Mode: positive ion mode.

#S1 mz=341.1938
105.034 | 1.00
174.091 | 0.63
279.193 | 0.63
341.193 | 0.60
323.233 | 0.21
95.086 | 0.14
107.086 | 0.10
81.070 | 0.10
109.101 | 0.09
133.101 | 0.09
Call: Fragments with one fitting formula: 109.101 C8H13+, 107.086 C8H11+, 95.086 C7H11+, 81.070 C6H9+. It comes off at 3.8 min.

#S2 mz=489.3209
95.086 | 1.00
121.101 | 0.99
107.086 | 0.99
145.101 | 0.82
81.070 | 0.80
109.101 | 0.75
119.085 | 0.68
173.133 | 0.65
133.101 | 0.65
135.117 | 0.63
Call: Best ion formula, uncertain: C27H46NaO6+. Confidence 0.78. It comes off at 3.9 min.
Fragment ions: m/z 81.070 C6H9+; m/z 95.086 C7H11+; m/z 107.086 C8H11+; m/z 109.101 C8H13+; m/z 119.085 C9H11+

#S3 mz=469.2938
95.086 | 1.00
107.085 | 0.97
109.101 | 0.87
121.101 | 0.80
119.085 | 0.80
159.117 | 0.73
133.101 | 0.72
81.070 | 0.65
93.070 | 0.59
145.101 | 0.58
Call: Best ion formula, uncertain: C29H41O5+. Confidence 0.77. It comes off at 3.9 min.
Fragment ions: m/z 81.070 C6H9+; m/z 93.070 C7H9+; m/z 95.086 C7H11+; m/z 107.085 C8H11+; m/z 109.101 C8H13+; m/z 119.085 C9H11+

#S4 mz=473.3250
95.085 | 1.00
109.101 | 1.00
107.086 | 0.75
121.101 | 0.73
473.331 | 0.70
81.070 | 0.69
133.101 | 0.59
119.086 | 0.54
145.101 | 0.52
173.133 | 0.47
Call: Fragments with one fitting formula: 119.086 C9H11+, 109.101 C8H13+, 107.086 C8H11+, 95.085 C7H11+, 81.070 C6H9+. Candidate ion formulas, none certain: C29H45O5+ (96% of fragment height). It comes off at 3.9 min.

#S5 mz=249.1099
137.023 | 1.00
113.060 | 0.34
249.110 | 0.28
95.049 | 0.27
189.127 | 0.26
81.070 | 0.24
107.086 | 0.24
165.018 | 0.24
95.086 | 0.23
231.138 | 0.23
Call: C12H18NaO4+; most likely C12H18O4 as [M+Na]+. No structure assigned. A better scan would help confirm this. Confidence 0.87. It comes off at 4.0 min.
Fragment ions: m/z 81.070 C6H9+; m/z 95.049 C6H7O+; m/z 95.086 C7H11+; m/z 107.086 C8H11+; m/z 113.060 C6H9O2+; m/z 137.023 C7H5O3+; m/z 249.110 C12H18NaO4+ precursor

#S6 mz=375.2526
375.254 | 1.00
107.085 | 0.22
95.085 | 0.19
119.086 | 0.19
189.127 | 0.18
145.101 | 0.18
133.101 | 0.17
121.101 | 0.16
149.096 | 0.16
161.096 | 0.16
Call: C23H35O4+; most likely C23H34O4 as [M+H]+. No structure assigned. A better scan would help confirm this. Confidence 0.77. It comes off at 4.0 min.
Fragment ions: m/z 95.085 C7H11+; m/z 107.085 C8H11+; m/z 119.086 C9H11+; m/z 149.096 C10H13O+; m/z 161.096 C11H13O+; m/z 189.127 C13H17O+; m/z 375.254 C23H35O4+ precursor
Possible structures for C23H34O4 [M+H]+ (probability): CC=C(C)C1C(C=CC=C(C)C(C)=O)C2CC(O)C(C)(O)CC2C2OC21C 0.08; Calcitroate, C=C1C(=CC=C2CCCC3(C)C2CCC3C(C)CC(=O)O)CC(O)CC1O 0.04; CC(=CC=CC=CC(C)CC(C)C(=O)CO)CCC1CCC(C)=C(C=O)O1 0.03; something else 0.85

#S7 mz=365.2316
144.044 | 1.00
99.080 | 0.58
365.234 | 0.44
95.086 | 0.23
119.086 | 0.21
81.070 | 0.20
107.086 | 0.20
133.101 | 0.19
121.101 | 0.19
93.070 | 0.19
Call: Best ion formula, uncertain: C21H33O5+. Confidence 0.64. It comes off at 4.0 min.
Fragment ions: m/z 81.070 C6H9+; m/z 93.070 C7H9+; m/z 95.086 C7H11+; m/z 99.080 C6H11O+; m/z 107.086 C8H11+; m/z 119.086 C9H11+; m/z 365.234 C21H33O5+ precursor

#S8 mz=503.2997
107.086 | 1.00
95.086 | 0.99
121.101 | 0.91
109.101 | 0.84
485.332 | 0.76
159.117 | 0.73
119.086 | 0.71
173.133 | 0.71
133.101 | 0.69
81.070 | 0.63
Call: C27H44NaO7+; most likely C27H44O7 as [M+Na]+. No structure assigned. Confidence 0.71. It comes off at 4.1 min.
Fragment ions: m/z 81.070 C6H9+; m/z 95.086 C7H11+; m/z 107.086 C8H11+; m/z 109.101 C8H13+; m/z 119.086 C9H11+

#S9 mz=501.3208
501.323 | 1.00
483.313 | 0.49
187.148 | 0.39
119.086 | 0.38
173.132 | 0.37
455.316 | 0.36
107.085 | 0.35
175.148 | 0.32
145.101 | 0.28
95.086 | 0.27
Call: Ion formula C30H45O6+; adduct and structure open. Confidence 0.96. It comes off at 4.1 min.
Fragment ions: m/z 95.086 C7H11+; m/z 107.085 C8H11+; m/z 119.086 C9H11+; m/z 175.148 C13H19+; m/z 187.148 C14H19+; m/z 455.316 C29H43O4+; m/z 501.323 C30H45O6+ precursor

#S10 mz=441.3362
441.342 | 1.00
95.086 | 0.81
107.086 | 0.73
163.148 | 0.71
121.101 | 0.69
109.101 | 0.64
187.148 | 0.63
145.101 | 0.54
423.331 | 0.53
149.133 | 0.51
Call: Candidate ion formulas, none certain: C29H45O3+ (95% of fragment height). If C29H45O3+: fragment formulas: 187.148 C14H19+, 163.148 C12H19+, 109.101 C8H13+, 107.086 C8H11+, 95.086 C7H11+. It comes off at 4.1 min.

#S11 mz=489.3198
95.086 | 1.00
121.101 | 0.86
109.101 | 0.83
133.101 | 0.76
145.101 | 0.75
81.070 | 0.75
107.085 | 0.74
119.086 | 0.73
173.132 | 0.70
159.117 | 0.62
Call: Ion formula C29H45O6+; adduct and structure open. A better scan would help confirm this. Confidence 0.92. It comes off at 4.3 min.
Fragment ions: m/z 81.070 C6H9+; m/z 95.086 C7H11+; m/z 107.085 C8H11+; m/z 109.101 C8H13+; m/z 119.086 C9H11+

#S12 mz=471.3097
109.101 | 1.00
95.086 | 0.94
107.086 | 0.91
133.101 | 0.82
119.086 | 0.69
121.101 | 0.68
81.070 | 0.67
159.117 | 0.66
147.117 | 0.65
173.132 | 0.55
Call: Best ion formula, uncertain: C29H43O5+. A better scan would help confirm this. Confidence 0.88. It comes off at 4.3 min.
Fragment ions: m/z 81.070 C6H9+; m/z 95.086 C7H11+; m/z 107.086 C8H11+; m/z 109.101 C8H13+; m/z 119.086 C9H11+

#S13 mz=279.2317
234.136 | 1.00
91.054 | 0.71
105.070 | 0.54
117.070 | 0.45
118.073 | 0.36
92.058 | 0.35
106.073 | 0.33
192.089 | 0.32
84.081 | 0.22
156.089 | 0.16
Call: Fragments with one fitting formula: 105.070 C8H9+, 91.054 C7H7+. It comes off at 4.4 min.

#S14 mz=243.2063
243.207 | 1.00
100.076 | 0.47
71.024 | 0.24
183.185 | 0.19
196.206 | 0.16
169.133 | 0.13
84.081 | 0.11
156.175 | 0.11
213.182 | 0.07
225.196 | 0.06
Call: Mass differences fit H2O to 225.196, C2H4O2 to 183.185. Candidate ion formulas, none certain: C13H27N2O2+ (82% of fragment height). The first would be C13H26N2O2 as [M+H]+. If C13H27N2O2+: peaks explained: 225.196 C13H25N2O+, 183.185 C11H23N2+, 169.133 C9H17N2O+, 156.175 C10H22N+, 100.076 C5H10NO+, 84.081 C5H10N+, 71.024 C2H3N2O+. It comes off at 4.4 min.

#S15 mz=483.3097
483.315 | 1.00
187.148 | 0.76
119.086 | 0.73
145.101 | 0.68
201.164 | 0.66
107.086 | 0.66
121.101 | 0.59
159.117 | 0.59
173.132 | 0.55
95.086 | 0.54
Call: Candidate ion formulas, none certain: C30H43O5+ (96% of fragment height); C22H47N2O7S+ (91% of fragment height). If C30H43O5+: peaks explained: 201.164 C15H21+, 187.148 C14H19+, 119.086 C9H11+, 107.086 C8H11+, 95.086 C7H11+. It comes off at 4.4 min.

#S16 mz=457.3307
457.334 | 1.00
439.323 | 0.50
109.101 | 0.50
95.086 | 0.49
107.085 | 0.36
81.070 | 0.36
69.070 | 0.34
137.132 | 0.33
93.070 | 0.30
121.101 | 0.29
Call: Fragments with one fitting formula: 137.132 C10H17+, 109.101 C8H13+, 107.085 C8H11+, 95.086 C7H11+, 93.070 C7H9+, 81.070 C6H9+, 69.070 C5H9+. It comes off at 4.5 min.

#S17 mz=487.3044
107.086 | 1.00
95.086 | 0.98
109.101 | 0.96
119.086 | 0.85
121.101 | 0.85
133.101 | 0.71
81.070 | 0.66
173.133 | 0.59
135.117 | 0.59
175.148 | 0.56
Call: Best ion formula, uncertain: C29H43O6+. Confidence 0.74. It comes off at 4.5 min.
Fragment ions: m/z 81.070 C6H9+; m/z 95.086 C7H11+; m/z 107.086 C8H11+; m/z 109.101 C8H13+; m/z 119.086 C9H11+; m/z 175.148 C13H19+

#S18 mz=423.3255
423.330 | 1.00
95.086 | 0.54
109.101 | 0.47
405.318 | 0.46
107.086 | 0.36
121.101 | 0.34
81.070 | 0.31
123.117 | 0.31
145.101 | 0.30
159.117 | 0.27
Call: Fragments with one fitting formula: 109.101 C8H13+, 107.086 C8H11+, 95.086 C7H11+, 81.070 C6H9+. It comes off at 4.5 min.

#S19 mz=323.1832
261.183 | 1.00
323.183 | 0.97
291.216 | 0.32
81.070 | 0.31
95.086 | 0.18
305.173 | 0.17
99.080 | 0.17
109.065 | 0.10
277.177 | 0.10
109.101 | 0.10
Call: Mass differences fit H2O to 305.173, CH2O2 to 277.177. Fragments with one fitting formula: 109.101 C8H13+, 109.065 C7H9O+, 99.080 C6H11O+, 95.086 C7H11+, 81.070 C6H9+. It comes off at 4.5 min.

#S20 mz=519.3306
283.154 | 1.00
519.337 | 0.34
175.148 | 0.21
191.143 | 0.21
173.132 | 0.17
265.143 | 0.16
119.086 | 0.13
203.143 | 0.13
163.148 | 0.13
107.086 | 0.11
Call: Best ion formula, uncertain: C30H47O7+. This ion alone may not settle the call. Confidence 0.87. It comes off at 4.5 min.
Fragment ions: m/z 107.086 C8H11+; m/z 119.086 C9H11+; m/z 163.148 C12H19+; m/z 175.148 C13H19+; m/z 191.143 C13H19O+; m/z 203.143 C14H19O+; m/z 265.143 C15H21O4+; m/z 283.154 C15H23O5+; m/z 519.337 C30H47O7+ precursor

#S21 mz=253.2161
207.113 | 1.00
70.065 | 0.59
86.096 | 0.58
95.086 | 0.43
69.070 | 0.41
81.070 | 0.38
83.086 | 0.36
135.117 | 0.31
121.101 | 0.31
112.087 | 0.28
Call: Fragments with one fitting formula: 95.086 C7H11+, 83.086 C6H11+, 81.070 C6H9+, 69.070 C5H9+. It comes off at 4.6 min.

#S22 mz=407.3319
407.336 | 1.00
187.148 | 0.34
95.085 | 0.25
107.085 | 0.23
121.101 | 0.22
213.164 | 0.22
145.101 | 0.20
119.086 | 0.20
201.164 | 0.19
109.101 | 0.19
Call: Fragments with one fitting formula: 119.086 C9H11+, 109.101 C8H13+, 107.085 C8H11+, 95.085 C7H11+. It comes off at 4.6 min.

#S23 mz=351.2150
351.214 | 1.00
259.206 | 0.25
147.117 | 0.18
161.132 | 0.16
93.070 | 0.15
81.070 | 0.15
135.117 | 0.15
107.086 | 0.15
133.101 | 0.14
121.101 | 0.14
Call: Fragments with one fitting formula: 107.086 C8H11+, 93.070 C7H9+, 81.070 C6H9+. Candidate ion formulas, none certain: C18H32NaO5+ (95% of fragment height). It comes off at 4.7 min.

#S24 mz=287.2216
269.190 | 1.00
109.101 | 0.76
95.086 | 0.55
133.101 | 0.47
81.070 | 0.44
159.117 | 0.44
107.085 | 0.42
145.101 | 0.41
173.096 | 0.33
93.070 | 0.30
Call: Best ion formula, uncertain: C16H31O4+. Confidence 0.53. It comes off at 4.7 min.
Fragment ions: m/z 81.070 C6H9+; m/z 93.070 C7H9+; m/z 95.086 C7H11+; m/z 107.085 C8H11+; m/z 109.101 C8H13+

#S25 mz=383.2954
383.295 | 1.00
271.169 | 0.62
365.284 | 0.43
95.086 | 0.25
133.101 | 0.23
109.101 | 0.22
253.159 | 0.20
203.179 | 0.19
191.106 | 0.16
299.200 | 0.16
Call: Best ion formula, uncertain: C26H39O2+. Likely class: Steroids and steroid derivatives. A better scan would help confirm this. Confidence 0.87. It comes off at 4.8 min.
Fragment ions: m/z 95.086 C7H11+; m/z 109.101 C8H13+; m/z 191.106 C12H15O2+; m/z 203.179 C15H23+; m/z 253.159 C18H21O+; m/z 271.169 C18H23O2+; m/z 299.200 C20H27O2+; m/z 365.284 C26H37O+; m/z 383.295 C26H39O2+ precursor
Possible structures (probability): CC(=O)CCCC(C)C1CCC2C3=CC=C4CC(O)CC(O)C4(C)C3CCC21C as [M+H-H2O]+ 0.09; CC(C=CC(C)C1CC(O)C2=C3CC(O)C4CC(O)CCC4(C)C3CCC21C)CO as [M+H-2H2O]+ 0.03; something else 0.88

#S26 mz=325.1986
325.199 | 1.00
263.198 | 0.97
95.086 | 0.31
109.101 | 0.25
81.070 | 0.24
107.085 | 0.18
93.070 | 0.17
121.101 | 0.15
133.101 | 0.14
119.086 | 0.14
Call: Fragments with one fitting formula: 119.086 C9H11+, 109.101 C8H13+, 107.085 C8H11+, 95.086 C7H11+, 93.070 C7H9+, 81.070 C6H9+. Candidate ion formulas, none certain: C16H30NaO5+ (96% of fragment height). It comes off at 4.8 min.

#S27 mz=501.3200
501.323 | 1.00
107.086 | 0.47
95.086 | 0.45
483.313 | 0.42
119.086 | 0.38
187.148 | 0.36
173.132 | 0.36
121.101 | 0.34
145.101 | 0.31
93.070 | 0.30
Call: Best ion formula, uncertain: C30H45O6+. Confidence 0.56. It comes off at 4.9 min.
Fragment ions: m/z 93.070 C7H9+; m/z 95.086 C7H11+; m/z 107.086 C8H11+; m/z 119.086 C9H11+; m/z 187.148 C14H19+; m/z 501.323 C30H45O6+ precursor

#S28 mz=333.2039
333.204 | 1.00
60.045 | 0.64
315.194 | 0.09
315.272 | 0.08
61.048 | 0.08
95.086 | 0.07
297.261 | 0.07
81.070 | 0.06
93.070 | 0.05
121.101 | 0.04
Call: Best ion formula, uncertain: C18H30NaO4+. A better scan would help confirm this. It comes off at 4.9 min.

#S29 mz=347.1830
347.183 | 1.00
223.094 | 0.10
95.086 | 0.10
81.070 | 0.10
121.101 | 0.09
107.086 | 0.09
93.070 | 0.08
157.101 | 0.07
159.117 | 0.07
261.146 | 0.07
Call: Best ion formula, uncertain: C18H28NaO5+. Confidence 0.53. It comes off at 4.9 min.
Fragment ions: m/z 81.070 C6H9+; m/z 93.070 C7H9+; m/z 95.086 C7H11+; m/z 107.086 C8H11+; m/z 157.101 C12H13+; m/z 223.094 C10H16NaO4+; m/z 261.146 C14H22NaO3+; m/z 347.183 C18H28NaO5+ precursor

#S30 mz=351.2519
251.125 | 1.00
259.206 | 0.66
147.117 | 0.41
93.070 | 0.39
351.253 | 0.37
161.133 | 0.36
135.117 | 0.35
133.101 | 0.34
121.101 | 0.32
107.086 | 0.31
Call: Ion formula C21H35O4+; adduct and structure open. Confidence 1.00. It comes off at 4.9 min.
Fragment ions: m/z 93.070 C7H9+; m/z 107.086 C8H11+; m/z 259.206 C18H27O+; m/z 351.253 C21H35O4+ precursor

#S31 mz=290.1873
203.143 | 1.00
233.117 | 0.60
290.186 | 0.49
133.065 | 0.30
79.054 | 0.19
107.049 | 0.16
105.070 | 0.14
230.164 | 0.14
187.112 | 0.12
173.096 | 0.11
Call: Fragments with one fitting formula: 107.049 C7H7O+, 105.070 C8H9+, 79.054 C6H7+. Candidate ion formulas, none certain: C14H29NO3P+ (95% of fragment height). It comes off at 5.0 min.

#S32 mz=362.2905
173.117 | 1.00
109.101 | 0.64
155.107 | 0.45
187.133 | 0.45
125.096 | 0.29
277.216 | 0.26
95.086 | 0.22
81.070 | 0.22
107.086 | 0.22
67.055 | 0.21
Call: C19H40NO5+; most likely C19H36O5 as [M+NH4]+. No structure assigned. Confidence 0.96. It comes off at 5.1 min.
Fragment ions: m/z 67.055 C5H7+; m/z 81.070 C6H9+; m/z 95.086 C7H11+; m/z 107.086 C8H11+; m/z 109.101 C8H13+; m/z 125.096 C8H13O+; m/z 155.107 C9H15O2+; m/z 187.133 C10H19O3+; m/z 277.216 C18H29O2+

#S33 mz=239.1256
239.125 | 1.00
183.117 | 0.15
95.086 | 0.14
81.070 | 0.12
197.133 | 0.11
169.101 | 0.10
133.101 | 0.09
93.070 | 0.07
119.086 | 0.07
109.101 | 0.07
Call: C11H20NaO4+; most likely C11H20O4 as [M+Na]+. No structure assigned. Confidence 0.72. It comes off at 5.2 min.
Fragment ions: m/z 81.070 C6H9+; m/z 93.070 C7H9+; m/z 95.086 C7H11+; m/z 109.101 C8H13+; m/z 119.086 C9H11+; m/z 239.125 C11H20NaO4+ precursor

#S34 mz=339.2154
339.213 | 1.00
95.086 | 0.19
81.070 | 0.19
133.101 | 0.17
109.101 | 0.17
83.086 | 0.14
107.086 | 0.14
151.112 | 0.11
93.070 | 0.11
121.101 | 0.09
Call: Fragments with one fitting formula: 151.112 C10H15O+, 109.101 C8H13+, 107.086 C8H11+, 95.086 C7H11+, 93.070 C7H9+, 83.086 C6H11+, 81.070 C6H9+. It comes off at 5.2 min.

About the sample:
Source given for the study: environmental samples
Instrument: Q Exactive
Method: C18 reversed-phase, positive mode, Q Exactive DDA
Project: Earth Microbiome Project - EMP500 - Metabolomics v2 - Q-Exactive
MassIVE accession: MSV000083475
